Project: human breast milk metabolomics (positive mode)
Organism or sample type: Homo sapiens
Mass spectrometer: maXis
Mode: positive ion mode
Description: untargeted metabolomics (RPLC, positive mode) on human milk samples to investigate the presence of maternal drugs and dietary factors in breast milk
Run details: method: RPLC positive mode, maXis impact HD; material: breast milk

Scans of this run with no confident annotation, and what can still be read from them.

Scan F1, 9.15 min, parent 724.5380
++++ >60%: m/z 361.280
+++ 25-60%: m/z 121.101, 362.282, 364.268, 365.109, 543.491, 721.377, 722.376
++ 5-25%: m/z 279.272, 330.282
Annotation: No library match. Formula: undetermined.

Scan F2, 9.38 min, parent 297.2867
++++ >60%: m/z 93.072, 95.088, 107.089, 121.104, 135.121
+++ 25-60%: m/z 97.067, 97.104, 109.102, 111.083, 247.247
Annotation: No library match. Formula: undetermined.

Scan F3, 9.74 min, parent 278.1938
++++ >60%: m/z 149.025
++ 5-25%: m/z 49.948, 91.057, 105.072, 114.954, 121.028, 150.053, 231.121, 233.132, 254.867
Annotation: The ion is C20H24N+. A better scan would help confirm this. Some main peaks are unassigned, so the spectrum may be mixed.

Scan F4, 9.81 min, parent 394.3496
++++ >60%: m/z 394.350 [C28H44N+ (precursor)]
++ 5-25%: m/z 134.098 [C9H12N+]
+ <5%: m/z 110.939, 134.075, 135.101, 184.891, 282.219, 322.257 [C23H32N+ (C5H12 lost)], 323.262, 355.249
Annotation: Tentatively DODPA, CC(C)(C)CC(C)(C)c1ccc(Nc2ccc(C(C)(C)CC(C)(C)C)cc2)cc1 or a related isomer (C28H43N, [M+H]+). A better scan would help confirm this.
Chance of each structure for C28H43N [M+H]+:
DODPA, CC(C)(C)CC(C)(C)c1ccc(Nc2ccc(C(C)(C)CC(C)(C)C)cc2)cc1: 47%
CCC(C)CC(C)(C)c1ccc(Nc2ccc(C(C)(C)CC(C)(C)C)cc2)cc1: 6%
other: 47%

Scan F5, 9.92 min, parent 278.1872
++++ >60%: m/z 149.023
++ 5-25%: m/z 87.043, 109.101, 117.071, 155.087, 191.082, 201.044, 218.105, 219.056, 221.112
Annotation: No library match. Ranked ion formulas (unconfirmed): C15H24N3O2+ (score 0.12, explains 65%). By mass alone: 87.043 C4H7O2+.

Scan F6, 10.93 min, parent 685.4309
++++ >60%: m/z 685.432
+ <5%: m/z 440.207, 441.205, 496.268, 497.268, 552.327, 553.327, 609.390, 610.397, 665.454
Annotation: Tentative composition C42H63NaO4P+. Another ion of the same compound would help confirm this.

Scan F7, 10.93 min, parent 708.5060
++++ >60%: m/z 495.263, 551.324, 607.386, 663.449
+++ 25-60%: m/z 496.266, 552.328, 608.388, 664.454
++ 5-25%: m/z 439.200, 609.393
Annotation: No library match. Ranked ion formulas (unconfirmed): C40H70NO9+ (score 0.36, explains 89%). Neutral losses: C2H7N to 663.449.

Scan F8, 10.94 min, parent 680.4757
++++ >60%: m/z 495.263 [C30H40O4P+ (C12H27N lost)], 551.324 [C34H48O4P+ (C8H19N lost)], 607.386 [C38H56O4P+ (C4H11N lost)]
+++ 25-60%: m/z 496.267, 552.327, 608.391, 663.448 [C42H64O4P+ (NH3 lost)]
++ 5-25%: m/z 439.202 [C26H32O4P+], 440.204, 664.452 [C41H63NO4P+ (CH4 lost)]
Annotation: Tentative composition C42H67NO4P+.
